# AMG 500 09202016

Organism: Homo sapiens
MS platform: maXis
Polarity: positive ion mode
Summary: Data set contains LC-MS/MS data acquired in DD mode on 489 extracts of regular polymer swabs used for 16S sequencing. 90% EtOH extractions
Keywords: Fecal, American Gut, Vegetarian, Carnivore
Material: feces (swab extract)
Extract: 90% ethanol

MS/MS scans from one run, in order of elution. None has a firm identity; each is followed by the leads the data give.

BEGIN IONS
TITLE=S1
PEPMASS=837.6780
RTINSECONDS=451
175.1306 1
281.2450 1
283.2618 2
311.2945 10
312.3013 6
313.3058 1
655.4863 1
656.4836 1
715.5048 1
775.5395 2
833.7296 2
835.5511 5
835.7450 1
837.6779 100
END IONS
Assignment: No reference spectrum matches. No confident formula.

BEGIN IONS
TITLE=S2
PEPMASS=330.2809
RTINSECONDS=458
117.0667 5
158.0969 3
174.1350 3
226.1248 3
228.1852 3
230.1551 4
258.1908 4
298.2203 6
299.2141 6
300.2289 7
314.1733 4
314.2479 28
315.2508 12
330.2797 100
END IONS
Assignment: Best ion formula, uncertain: C22H36NO+. A better scan would help confirm this.

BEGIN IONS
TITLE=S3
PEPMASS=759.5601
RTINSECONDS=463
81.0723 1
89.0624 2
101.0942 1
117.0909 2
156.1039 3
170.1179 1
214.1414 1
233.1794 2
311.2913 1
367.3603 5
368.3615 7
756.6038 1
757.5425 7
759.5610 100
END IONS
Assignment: Best ion formula, uncertain: C40H80NaO11+. Another ion of the same compound would help confirm this.

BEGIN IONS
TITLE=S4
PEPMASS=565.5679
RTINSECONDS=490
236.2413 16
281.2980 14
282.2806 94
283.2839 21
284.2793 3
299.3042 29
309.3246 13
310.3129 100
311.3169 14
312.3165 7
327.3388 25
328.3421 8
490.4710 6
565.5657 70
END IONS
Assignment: The ion is C36H73N2O2+. A better scan would help confirm this.

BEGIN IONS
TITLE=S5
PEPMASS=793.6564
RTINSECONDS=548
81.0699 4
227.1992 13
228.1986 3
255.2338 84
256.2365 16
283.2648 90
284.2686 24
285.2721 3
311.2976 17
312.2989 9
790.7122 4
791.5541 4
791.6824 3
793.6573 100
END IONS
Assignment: Best ion formula, uncertain: C44H90NO10+. What was isolated is the M+1 isotope of that ion.

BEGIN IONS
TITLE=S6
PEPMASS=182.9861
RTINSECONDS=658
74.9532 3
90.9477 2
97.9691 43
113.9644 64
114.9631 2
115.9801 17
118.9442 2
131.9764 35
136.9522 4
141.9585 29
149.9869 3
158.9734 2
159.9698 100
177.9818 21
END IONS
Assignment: Likely inorganic or metal-containing ion.

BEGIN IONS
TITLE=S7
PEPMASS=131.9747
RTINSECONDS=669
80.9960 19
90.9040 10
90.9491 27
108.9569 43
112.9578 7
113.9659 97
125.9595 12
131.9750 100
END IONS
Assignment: Likely inorganic or metal-containing ion.

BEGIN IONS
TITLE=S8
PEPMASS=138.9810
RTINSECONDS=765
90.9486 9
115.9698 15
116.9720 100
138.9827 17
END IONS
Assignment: Likely inorganic or metal-containing ion.

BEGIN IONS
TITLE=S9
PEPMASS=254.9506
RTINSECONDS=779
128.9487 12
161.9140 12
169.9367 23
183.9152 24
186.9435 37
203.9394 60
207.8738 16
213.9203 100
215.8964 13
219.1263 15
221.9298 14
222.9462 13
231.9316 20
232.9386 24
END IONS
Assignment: Best ion formula, uncertain: C7H6Cl3N2O2+. A better scan would help confirm this. Much of the strong signal is not assigned to this ion.

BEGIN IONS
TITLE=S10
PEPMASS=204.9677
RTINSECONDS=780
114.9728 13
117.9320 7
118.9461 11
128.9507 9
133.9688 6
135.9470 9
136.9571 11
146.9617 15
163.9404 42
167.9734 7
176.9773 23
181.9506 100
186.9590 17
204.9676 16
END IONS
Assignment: Likely inorganic or metal-containing ion.
